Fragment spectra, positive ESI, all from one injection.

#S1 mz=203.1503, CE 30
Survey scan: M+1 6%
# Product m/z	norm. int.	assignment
70.0652	28	C4H8N+ (loss of C4H11N3O2)
71.0605	6	C3H7N2+ (loss of C5H12N2O2)
72.0808	4	C4H10N+ (loss of C4H9N3O2)
74.0601	2	C3H8NO+ (loss of C5H11N3O)
88.0874	25	C3H10N3+ (loss of C5H9NO2)
112.0870	2	C5H10N3+ (loss of C3H9NO2)
114.1025	1	C5H12N3+ (loss of C3H7NO2)
115.0866	2	C5H11N2O+ (loss of C3H8N2O)
116.0706	27	C5H10NO2+ (loss of C3H9N3)
130.0867	3	C6H12NO2+ (loss of C2H7N3)
133.0972	1	C5H13N2O2+ (loss of C3H6N2)
158.0928	6	C6H12N3O2+ (loss of C2H7N)
158.1290	17	C7H16N3O+ (loss of CH3NO)
203.1505	100	precursor
Best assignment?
Tentatively Symmetric dimethylarginine, CN=C(NC)NCCCC(N)C(=O)O (C8H18N4O2, [M+H]+). Class: Carboxylic acids and derivatives. Observed at 8.5 min.
Possible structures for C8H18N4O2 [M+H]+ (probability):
- Symmetric dimethylarginine, CN=C(NC)NCCCC(N)C(=O)O 0.52
- N,N-dimethylarginine, [H]N=C(NCCCC(N)C(=O)O)N(C)C 0.12
- something else 0.36

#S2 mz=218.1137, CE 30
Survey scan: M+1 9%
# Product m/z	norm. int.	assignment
72.0808	13	C4H10N+ (loss of C4H6N2O4)
74.0601	4	C3H8NO+ (loss of C5H8N2O3)
84.0449	14	C4H6NO+ (loss of C4H10N2O3)
86.0605	13	C4H8NO+ (loss of C4H8N2O3)
89.0714	17	C3H9N2O+ (loss of C5H7NO3)
97.0286	7	C5H5O2+ (loss of C3H11N3O2)
130.0500	71	C5H8NO3+ (loss of C3H8N2O)
130.0863	11	C6H12NO2+ (loss of C2H4N2O2)
147.0766	100	C5H11N2O3+ (loss of C3H5NO)
183.0772	8	C8H11N2O3+ (loss of H2O + NH3)
184.0607	24
200.0888	7
201.0871	29	C8H13N2O4+ (loss of NH3)
201.1597	7
218.1152	25	precursor
Annotation?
Tentatively Alanyl-l-glutamine, CC(N)C(=O)NC(CCC(N)=O)C(=O)O or a related isomer (C8H15N3O4, [M+H]+). Observed at 8.5 min.
Possible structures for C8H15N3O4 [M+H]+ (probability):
- Alanyl-l-glutamine, CC(N)C(=O)NC(CCC(N)=O)C(=O)O 0.63
- something else 0.37

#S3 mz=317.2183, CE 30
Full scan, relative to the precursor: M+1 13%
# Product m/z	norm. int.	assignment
70.0652	4	C4H8N+
75.0555	9	C2H7N2O+
84.0813	33	C5H10N+
86.0605	12	C4H8NO+
86.0969	17	C5H12N+
129.1022	23	C6H13N2O+ (loss of C8H16N2O3)
130.0864	29	C6H12NO2+ (loss of C8H17N3O2)
143.0820	10	C6H11N2O2+ (loss of C8H18N2O2)
143.1180	54	C7H15N2O+ (loss of C7H14N2O3)
147.1129	46	C6H15N2O2+ (loss of C8H14N2O2)
158.0928	3	C6H12N3O2+ (loss of C8H17NO2)
171.0767	11	C7H11N2O3+ (loss of C7H18N2O)
171.1126	5	C8H15N2O2+ (loss of C6H14N2O2)
173.0921	5	C7H13N2O3+ (loss of C7H16N2O)
228.0975	3
260.1245	6
282.1819	3	C14H24N3O3+ (loss of H2O + NH3)
299.1348	4
317.2184	100	precursor
What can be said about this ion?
Tentatively glycylisoleucyllysine, CCC(C)C(NC(=O)CN)C(=O)NC(CCCCN)C(=O)O or a related isomer (C14H28N4O4, [M+H]+). Observed at 8.5 min.
Possible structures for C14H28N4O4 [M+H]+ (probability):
- glycylisoleucyllysine, CCC(C)C(NC(=O)CN)C(=O)NC(CCCCN)C(=O)O 0.09
- glycylleucyllysine, CC(C)CC(NC(=O)CN)C(=O)NC(CCCCN)C(=O)O 0.04
- something else 0.87

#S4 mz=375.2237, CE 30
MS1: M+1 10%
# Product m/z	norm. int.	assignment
70.0652	7	C4H8N+
84.0812	25	C5H10N+
86.0969	23	C5H12N+
129.1022	21	C6H13N2O+
130.0864	33	C6H12NO2+
141.1023	7	C7H13N2O+
147.1129	49	C6H15N2O2+
156.1020	7	C8H14NO2+
183.1132	3	C9H15N2O2+ (loss of C7H16N2O4)
201.1235	46	C9H17N2O3+ (loss of C7H14N2O3)
229.1186	2	C10H17N2O4+ (loss of C6H14N2O2)
242.1855	2	C12H24N3O2+ (loss of C4H7NO4)
260.1969	35	C12H26N3O3+ (loss of C4H5NO3)
358.1972	5	C16H28N3O6+ (loss of NH3)
375.2249	100	precursor
What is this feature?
Tentatively aspartylisoleucyllysine, CCC(C)C(NC(=O)C(N)CC(=O)O)C(=O)NC(CCCCN)C(=O)O or a related isomer (C16H30N4O6, [M+H]+). Class: Polypeptides. Observed at 8.5 min.
Possible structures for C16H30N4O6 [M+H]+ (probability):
- aspartylisoleucyllysine, CCC(C)C(NC(=O)C(N)CC(=O)O)C(=O)NC(CCCCN)C(=O)O 0.06
- aspartylleucyllysine, CC(C)CC(NC(=O)C(N)CC(=O)O)C(=O)NC(CCCCN)C(=O)O 0.04
- something else 0.90

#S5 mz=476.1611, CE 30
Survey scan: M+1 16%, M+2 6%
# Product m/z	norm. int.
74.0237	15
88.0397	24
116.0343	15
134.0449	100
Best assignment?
Low-mass fragments fit 116.0343 C4H6NO3+, 88.0397 C3H6NO2+, 74.0237 C2H4NO2+. Formula: undetermined. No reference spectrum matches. Observed at 8.5 min.

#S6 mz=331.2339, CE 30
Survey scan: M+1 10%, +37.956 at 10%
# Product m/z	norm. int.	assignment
60.0446	4	C2H6NO+
70.0652	20	C4H8N+
83.0610	3	C4H7N2+
84.0447	2	C4H6NO+
84.0812	18	C5H10N+
86.0969	41	C5H12N+
105.0659	4	C3H9N2O2+
106.0498	9	C3H8NO3+
116.0705	4	C5H10NO2+
129.1023	18	C6H13N2O+
130.0864	29	C6H12NO2+
147.0766	3	C5H11N2O3+ (loss of C10H20N2O)
147.1129	55	C6H15N2O2+ (loss of C9H16N2O2)
157.1337	45	C8H17N2O+ (loss of C7H14N2O3)
180.1132	3	C9H14N3O+ (loss of C6H17NO3)
181.0978	6	C9H13N2O2+ (loss of C6H18N2O2)
185.1285	10	C9H17N2O2+ (loss of C6H14N2O2)
208.1079	3
209.0924	8
209.2015	2	C13H25N2+ (loss of C2H6N2O4)
216.0977	9	C8H14N3O4+ (loss of C7H17N)
230.1136	3	C9H16N3O4+ (loss of C6H15N)
260.1960	4
313.1503	12
314.1347	4
331.2341	100	precursor
What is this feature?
Tentatively alanylisoleucyllysine, CCC(C)C(NC(=O)C(C)N)C(=O)NC(CCCCN)C(=O)O or a related isomer (C15H30N4O4, [M+H]+). Class: Polypeptides. Observed at 8.5 min.
Possible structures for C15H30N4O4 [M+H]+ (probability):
- alanylisoleucyllysine, CCC(C)C(NC(=O)C(C)N)C(=O)NC(CCCCN)C(=O)O 0.08
- alanylleucyllysine, CC(C)CC(NC(=O)C(C)N)C(=O)NC(CCCCN)C(=O)O 0.06
- something else 0.86

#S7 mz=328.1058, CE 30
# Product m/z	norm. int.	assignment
69.0335	8	C4H5O+
70.0650	4	C4H8N+
81.0340	5	C5H5O+
91.0545	4	C7H7+
97.0286	7	C5H5O2+
99.0444	7	C5H7O2+
114.0550	10	C5H8NO2+
120.0809	21	C8H10N+
127.0391	6	C6H7O3+
132.0808	16	C9H10N+ (loss of C2H12O8S)
136.0758	6	C8H10NO+ (loss of C3H12O7S)
143.0583	6
149.0271	8	C5H9O3S+ (loss of C6H13NO5)
152.0342	11	C7H6NO3+ (loss of C4H16O5S)
164.0702	6	C9H10NO2+ (loss of C2H12O6S)
166.0536	9	C5H12NO3S+ (loss of C6H10O5)
166.0863	22	C9H12NO2+ (loss of C2H10O6S)
178.0868	6	C10H12NO2+ (loss of CH10O6S)
180.0658	28	C9H10NO3+ (loss of C2H12O5S)
182.0813	4	C9H12NO3+ (loss of C2H10O5S)
185.0923	6
210.0760	25	C10H12NO4+ (loss of CH10O4S)
227.1028	37
228.0859	10	C10H14NO5+ (loss of CH8O3S)
244.0641	78	C10H14NO4S+ (loss of CH8O4)
244.0945	5
246.1133	8
264.1231	26
274.0750	15	C11H16NO5S+ (loss of 3 H2O)
282.1341	4
292.0843	25	C11H18NO6S+ (loss of 2 H2O)
292.1184	39
310.0962	8	C11H20NO7S+ (loss of H2O)
310.1290	100
328.1096	12	precursor
Annotation?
Likely formula C11H21NO8S ([M+H]+, ion C11H22NO8S+). Class: Carboxylic acids and derivatives. The spectrum may be mixed. Observed at 8.5 min.

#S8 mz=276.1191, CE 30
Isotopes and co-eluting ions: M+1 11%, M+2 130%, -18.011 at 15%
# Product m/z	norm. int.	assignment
74.0710	4
83.0609	32	C4H7N2+ (loss of C6H11NO6)
84.0449	68	C4H6NO+ (loss of C6H12N2O5)
86.0970	5	C5H12N+ (loss of C5H6N2O6)
101.0713	6	C4H9N2O+ (loss of C6H9NO5)
102.0549	4	C4H8NO2+ (loss of C6H10N2O4)
129.0662	5	C5H9N2O2+ (loss of C5H9NO4)
130.0500	27	C5H8NO3+ (loss of C5H10N2O3)
148.0605	15	C5H10NO4+ (loss of C5H8N2O2)
186.0873	7	C7H12N3O3+ (loss of C3H6O3)
195.0760	5	C9H11N2O3+ (loss of CH7NO3)
213.0867	4	C9H13N2O4+ (loss of CH5NO2)
230.1381	10
240.0980	4	C10H14N3O4+ (loss of 2 H2O)
241.0821	32	C10H13N2O5+ (loss of H2O + NH3)
258.1084	100	C10H16N3O5+ (loss of H2O)
258.1346	7
259.0925	55	C10H15N2O6+ (loss of NH3)
276.1181	71	precursor
What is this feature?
Tentatively Gln-Glu, NC(=O)CCC(N)C(=O)NC(CCC(=O)O)C(=O)O or a related isomer (C10H17N3O6, [M+H]+). Class: Carboxylic acids and derivatives. Observed at 8.5 min.
Possible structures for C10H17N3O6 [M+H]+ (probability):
- Gln-Glu, NC(=O)CCC(N)C(=O)NC(CCC(=O)O)C(=O)O 0.53
- something else 0.47

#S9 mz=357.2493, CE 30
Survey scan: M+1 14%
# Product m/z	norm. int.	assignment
60.0809	1	C3H10N+
70.0652	15	C4H8N+
72.0808	9	C4H10N+
84.0813	12	C5H10N+
86.0606	2	C4H8NO+
86.0969	3	C5H12N+
101.1077	2	C5H13N2+
109.0283	1	C6H5O2+
110.0712	2	C5H8N3+
111.0746	1
124.0757	5	C7H10NO+
129.1023	3	C6H13N2O+
130.0502	1	C5H8NO3+
130.0865	1	C6H12NO2+
142.0865	7	C7H12NO2+
147.0763	3	C5H11N2O3+
147.1129	2	C6H15N2O2+
152.0709	2	C8H10NO2+
156.0769	1	C6H10N3O2+
168.0893	1
170.0814	1	C8H12NO3+ (loss of C9H21N3O)
173.1286	1	C8H17N2O2+ (loss of C9H16N2O2)
179.1177	1	C10H15N2O+ (loss of C7H18N2O3)
207.1130	1
211.1454	1
226.1559	1	C11H20N3O2+ (loss of C6H13NO2)
229.1550	8	C11H21N2O3+ (loss of C6H12N2O)
242.1501	3	C11H20N3O3+ (loss of C6H13NO)
243.0977	1
244.1660	4	C11H22N3O3+ (loss of C6H11NO)
252.1532	1
260.1241	7
270.1815	1	C13H24N3O3+ (loss of C4H9NO)
298.1762	2	C14H24N3O4+ (loss of C3H9N)
357.2494	100	precursor
Best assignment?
Tentative composition C17H33N4O4+. This spectrum alone may not be enough to confirm it. Observed at 8.6 min.

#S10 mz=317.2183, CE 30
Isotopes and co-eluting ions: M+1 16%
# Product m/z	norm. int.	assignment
72.0807	4	C4H10N+
75.0556	3	C2H7N2O+
84.0812	45	C5H10N+
86.0969	14	C5H12N+
101.1075	5	C5H13N2+
129.1022	53	C6H13N2O+ (loss of C8H16N2O3)
130.0864	15	C6H12NO2+ (loss of C8H17N3O2)
143.1180	17	C7H15N2O+ (loss of C7H14N2O3)
147.1129	24	C6H15N2O2+ (loss of C8H14N2O2)
171.1129	2	C8H15N2O2+ (loss of C6H14N2O2)
183.1496	5	C10H19N2O+ (loss of C4H10N2O3)
186.1238	3	C8H16N3O2+ (loss of C6H13NO2)
204.1344	14	C8H18N3O3+ (loss of C6H11NO)
228.1707	6	C11H22N3O2+ (loss of C3H7NO2)
317.2184	100	precursor
Best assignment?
Tentatively glycylisoleucyllysine, CCC(C)C(NC(=O)CN)C(=O)NC(CCCCN)C(=O)O or a related isomer (C14H28N4O4, [M+H]+). Class: Polypeptides. Observed at 8.6 min.
Possible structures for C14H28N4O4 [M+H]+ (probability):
- glycylisoleucyllysine, CCC(C)C(NC(=O)CN)C(=O)NC(CCCCN)C(=O)O 0.09
- glycylleucyllysine, CC(C)CC(NC(=O)CN)C(=O)NC(CCCCN)C(=O)O 0.04
- something else 0.87

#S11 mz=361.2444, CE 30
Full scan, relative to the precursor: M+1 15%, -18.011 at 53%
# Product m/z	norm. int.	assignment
84.0812	58	C5H10N+
86.0969	24	C5H12N+
101.1076	5	C5H13N2+
129.1022	100	C6H13N2O+
133.0606	5	C4H9N2O3+
197.1650	14	C11H21N2O+ (loss of C5H12N2O4)
233.1496	5	C10H21N2O4+ (loss of C6H12N2O)
242.1863	20	C12H24N3O2+ (loss of C4H9NO3)
248.0873	11
361.2444	82	precursor
Identity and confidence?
Tentatively Leu-Lys-Thr, CC(C)CC(N)C(=O)NC(CCCCN)C(=O)NC(C(=O)O)C(C)O or a related isomer (C16H32N4O5, [M+H]+). Observed at 8.6 min.

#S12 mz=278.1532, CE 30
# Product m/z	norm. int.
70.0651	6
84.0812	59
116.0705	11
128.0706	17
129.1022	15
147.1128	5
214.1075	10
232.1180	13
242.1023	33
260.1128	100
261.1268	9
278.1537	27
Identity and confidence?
Low-mass fragments fit 147.1128 C6H15N2O2+, 129.1022 C6H13N2O+, 128.0706 C6H10NO2+, 116.0705 C5H10NO2+, 84.0812 C5H10N+, 70.0651 C4H8N+. Commonly read as 84.0812 (lysine or pipecolate immonium), though other structures fit. Formula: undetermined. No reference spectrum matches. The spectrum may be mixed. Observed at 8.6 min.

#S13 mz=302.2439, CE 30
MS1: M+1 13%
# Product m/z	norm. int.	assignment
184.0965	4
243.1705	100	C12H23N2O3+ (loss of C3H9N)
302.2437	16	precursor
Best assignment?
Tentative composition C15H32N3O3+. Observed at 8.6 min.

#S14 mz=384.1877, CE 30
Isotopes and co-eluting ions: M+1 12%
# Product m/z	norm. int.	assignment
70.0652	9	C4H8N+
86.0970	7	C5H12N+
110.0713	100	C5H8N3+
127.0867	7	C6H11N2O+
155.0815	5	C7H11N2O2+
156.0769	58	C6H10N3O2+
194.0931	5	C9H12N3O2+ (loss of C7H14N2O4)
201.1237	5	C9H17N2O3+ (loss of C7H9N3O3)
229.1188	6	C10H17N2O4+ (loss of C6H9N3O2)
239.1138	8	C10H15N4O3+ (loss of C6H11NO3)
249.0982	5	C11H13N4O3+ (loss of C5H13NO3)
253.0946	5
267.1091	25	C11H15N4O4+ (loss of C5H11NO2)
269.1602	4	C12H21N4O3+ (loss of C4H5NO3)
271.1031	6	C10H15N4O5+ (loss of C6H11NO)
366.1796	9
384.1884	80	precursor
Best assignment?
Tentatively CC(C)CC(N)C(=O)NC(CC(=O)O)C(=O)NC(Cc1cnc[nH]1)C(=O)O or a related isomer (C16H25N5O6, [M+H]+). Observed at 8.6 min.

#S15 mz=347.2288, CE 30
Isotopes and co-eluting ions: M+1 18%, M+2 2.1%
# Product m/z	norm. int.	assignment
60.0447	3	C2H6NO+
70.0651	2	C4H8N+
84.0450	2	C4H6NO+
84.0813	25	C5H10N+
86.0969	15	C5H12N+
87.0556	4	C3H7N2O+
101.1074	2	C5H13N2+
128.1071	2	C7H14NO+
129.1023	24	C6H13N2O+
130.0863	19	C6H12NO2+
147.1129	34	C6H15N2O2+
173.1286	43	C8H17N2O2+ (loss of C7H14N2O3)
201.1236	5	C9H17N2O3+ (loss of C6H14N2O2)
242.1868	3	C12H24N3O2+ (loss of C3H7NO3)
260.1971	3	C12H26N3O3+ (loss of C3H5NO2)
329.1628	3
347.2288	100	precursor
Identity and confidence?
Tentatively serylisoleucyllysine, CCC(C)C(NC(=O)C(N)CO)C(=O)NC(CCCCN)C(=O)O or a related isomer (C15H30N4O5, [M+H]+). Class: Polypeptides. Observed at 8.6 min.
Possible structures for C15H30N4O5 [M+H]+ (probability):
- isoleucylseryllysine, CCC(C)C(N)C(=O)NC(CO)C(=O)NC(CCCCN)C(=O)O 0.13
- Leu-Ser-Lys, CC(C)CC(N)C(=O)NC(CO)C(=O)NC(CCCCN)C(=O)O 0.09
- serylisoleucyllysine, CCC(C)C(NC(=O)C(N)CO)C(=O)NC(CCCCN)C(=O)O 0.06
- serylleucyllysine, CC(C)CC(NC(=O)C(N)CO)C(=O)NC(CCCCN)C(=O)O 0.05
- something else 0.67

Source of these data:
MS platform: Thermo Q Exactive HF hybrid Orbitrap
Preparation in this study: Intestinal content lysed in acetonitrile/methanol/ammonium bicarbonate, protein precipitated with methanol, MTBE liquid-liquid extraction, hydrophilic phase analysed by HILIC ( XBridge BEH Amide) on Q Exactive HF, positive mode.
Run type: pooled QC
Sample metadata: material: Feces; chromatography: HILIC; XBridge BEH Amide (100 x 2.1mm,2.5um)
Project: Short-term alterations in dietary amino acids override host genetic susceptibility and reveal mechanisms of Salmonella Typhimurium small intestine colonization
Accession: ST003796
